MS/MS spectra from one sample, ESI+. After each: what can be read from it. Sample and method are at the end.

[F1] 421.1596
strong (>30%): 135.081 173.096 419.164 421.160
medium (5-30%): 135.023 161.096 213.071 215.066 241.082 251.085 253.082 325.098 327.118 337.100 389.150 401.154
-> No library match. No formula scored well. Mass differences fit HF to 401.154. By mass alone: 135.081 C9H11O+. RT 2.4 min.

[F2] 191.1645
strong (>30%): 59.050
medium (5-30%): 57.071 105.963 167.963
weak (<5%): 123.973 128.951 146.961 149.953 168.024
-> Best ion formula, uncertain: C10H23O3+. The call may need more than this one scan. RT 2.4 min.
Structure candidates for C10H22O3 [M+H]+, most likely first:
- 1-(1-butoxypropan-2-yloxy)propan-2-ol, CCCCOCC(C)OCC(C)O, p=0.07
- 3-(3-butoxypropoxy)propan-1-ol, CCCCOCCCOCCCO (in silico), p=0.07
- not listed, p=0.86

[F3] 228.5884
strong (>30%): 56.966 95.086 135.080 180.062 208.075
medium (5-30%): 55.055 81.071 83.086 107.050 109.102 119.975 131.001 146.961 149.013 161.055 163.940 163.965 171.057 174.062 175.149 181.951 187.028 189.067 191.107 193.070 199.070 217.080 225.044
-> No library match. No formula scored well. RT 2.5 min.

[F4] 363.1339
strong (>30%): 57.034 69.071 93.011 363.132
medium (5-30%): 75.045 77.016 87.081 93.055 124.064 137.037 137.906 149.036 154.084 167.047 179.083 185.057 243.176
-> Best ion formula, uncertain: C21H19N2O4+. RT 2.5 min.
Structure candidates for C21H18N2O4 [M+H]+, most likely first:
- Cn1cc(NC(=O)OCC2c3ccccc3-c3ccccc32)cc1C(=O)O, p=0.44
- not listed, p=0.56

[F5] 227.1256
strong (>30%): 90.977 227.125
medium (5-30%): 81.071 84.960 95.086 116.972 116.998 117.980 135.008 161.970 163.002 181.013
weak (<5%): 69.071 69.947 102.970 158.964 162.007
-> Best ion formula, uncertain: C10H20NaO4+. The call may need more than this one scan. RT 2.6 min.

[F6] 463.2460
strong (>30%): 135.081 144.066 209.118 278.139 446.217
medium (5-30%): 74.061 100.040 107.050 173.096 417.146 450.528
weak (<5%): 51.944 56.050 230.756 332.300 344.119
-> Ion C24H35N2O7+, likely [M+NH4]+ of C24H31NO7; structure open. Class: Benzene and substituted derivatives. RT 2.6 min.

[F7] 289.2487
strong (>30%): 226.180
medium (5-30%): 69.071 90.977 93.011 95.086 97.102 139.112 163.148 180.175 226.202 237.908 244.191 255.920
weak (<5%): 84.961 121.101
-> Best ion formula, uncertain: C15H33N2O3+. RT 2.6 min.

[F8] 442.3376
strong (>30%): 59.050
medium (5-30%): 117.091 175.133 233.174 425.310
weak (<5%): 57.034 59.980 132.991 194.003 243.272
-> Likely PPG (7), CC(O)COC(C)COC(C)COC(C)COC(C)COC(C)COC(C)CO (C21H44O8, [M+NH4]+). Class: Organooxygen compounds. RT 2.6 min.
Structure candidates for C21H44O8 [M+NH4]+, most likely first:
- PPG (7), CC(O)COC(C)COC(C)COC(C)COC(C)COC(C)COC(C)CO, p=0.85
- CC(O)COCC(C)OCC(C)OCC(C)OCC(C)OCC(C)OCC(C)O, p=0.03
- not listed, p=0.12

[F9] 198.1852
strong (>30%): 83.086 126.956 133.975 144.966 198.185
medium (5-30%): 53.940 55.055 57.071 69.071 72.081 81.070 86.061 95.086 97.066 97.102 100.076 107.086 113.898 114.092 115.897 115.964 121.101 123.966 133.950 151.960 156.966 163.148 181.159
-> Best ion formula, uncertain: C12H24NO+. The call may need more than this one scan. RT 2.6 min.

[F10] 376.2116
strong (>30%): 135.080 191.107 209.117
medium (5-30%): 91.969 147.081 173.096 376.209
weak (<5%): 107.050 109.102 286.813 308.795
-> Best ion formula, uncertain: C21H30NO5+. This ion alone may not settle the call. RT 2.7 min.

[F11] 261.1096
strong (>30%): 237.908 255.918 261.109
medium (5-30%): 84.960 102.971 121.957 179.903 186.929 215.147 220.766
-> Reads as inorganic or metal-containing ion. RT 2.7 min.

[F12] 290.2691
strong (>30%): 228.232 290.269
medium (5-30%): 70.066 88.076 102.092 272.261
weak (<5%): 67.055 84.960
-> Ion C16H36NO3+, likely [M+H]+ of C16H35NO3; structure open. RT 2.8 min.

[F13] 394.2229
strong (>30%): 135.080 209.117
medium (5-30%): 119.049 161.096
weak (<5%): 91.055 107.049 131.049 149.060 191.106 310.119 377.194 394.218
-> Best structure, with high confidence: Bisphenol A bis(2,3-dihydroxypropyl) ether, CC(C)(c1ccc(OCC(O)CO)cc1)c1ccc(OCC(O)CO)cc1 (C21H28O6, [M+NH4]+). Class: Benzene and substituted derivatives. RT 2.8 min.
Structure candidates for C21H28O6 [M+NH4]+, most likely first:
- Bisphenol A bis(2,3-dihydroxypropyl) ether, CC(C)(c1ccc(OCC(O)CO)cc1)c1ccc(OCC(O)CO)cc1, p=0.91
- not listed, p=0.09

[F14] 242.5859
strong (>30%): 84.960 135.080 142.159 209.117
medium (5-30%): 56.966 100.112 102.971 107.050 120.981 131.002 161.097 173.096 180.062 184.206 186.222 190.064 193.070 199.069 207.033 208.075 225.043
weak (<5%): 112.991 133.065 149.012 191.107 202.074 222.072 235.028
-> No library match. No formula scored well. RT 2.8 min.

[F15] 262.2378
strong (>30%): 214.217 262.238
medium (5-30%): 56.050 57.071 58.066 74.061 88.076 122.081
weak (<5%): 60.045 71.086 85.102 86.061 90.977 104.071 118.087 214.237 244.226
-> Tentatively N,N-bis(2-hydroxyethyl)decan-1-amine oxide, CCCCCCCCCC[N+]([O-])(CCO)CCO or a related isomer (C14H31NO3, [M+H]+). RT 2.8 min.
Structure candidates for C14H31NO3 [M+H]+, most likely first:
- N,N-bis(2-hydroxyethyl)decan-1-amine oxide, CCCCCCCCCC[N+]([O-])(CCO)CCO, p=0.64
- not listed, p=0.36

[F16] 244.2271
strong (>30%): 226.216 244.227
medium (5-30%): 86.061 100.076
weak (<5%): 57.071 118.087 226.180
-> Ion C14H30NO2+, likely [M+H]+ of C14H29NO2; structure open. RT 2.8 min.

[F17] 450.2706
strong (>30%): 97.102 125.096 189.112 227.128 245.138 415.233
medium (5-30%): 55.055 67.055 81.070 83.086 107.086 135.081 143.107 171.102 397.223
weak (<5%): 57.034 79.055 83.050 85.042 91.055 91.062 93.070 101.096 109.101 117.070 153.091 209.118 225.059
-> Ion formula C21H40NO9+; adduct and structure open. Class: Glycerolipids. RT 2.8 min.

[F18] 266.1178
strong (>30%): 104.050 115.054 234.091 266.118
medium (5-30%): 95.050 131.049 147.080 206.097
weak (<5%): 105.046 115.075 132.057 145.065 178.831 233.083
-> Ion formula C17H16NO2+; adduct and structure open. RT 2.9 min.

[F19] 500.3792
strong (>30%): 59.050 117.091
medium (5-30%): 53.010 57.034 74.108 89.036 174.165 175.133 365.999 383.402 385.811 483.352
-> Best ion formula, uncertain: C24H54NO9+. The call may need more than this one scan. RT 2.9 min.
Structure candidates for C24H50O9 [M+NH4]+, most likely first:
- PPG (8), CC(O)COC(C)COC(C)COC(C)COC(C)COC(C)COC(C)COC(C)CO, p=0.38
- not listed, p=0.62

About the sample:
Organism: Solanum tuberosum
Mass spectrometer: Orbitrap
Sample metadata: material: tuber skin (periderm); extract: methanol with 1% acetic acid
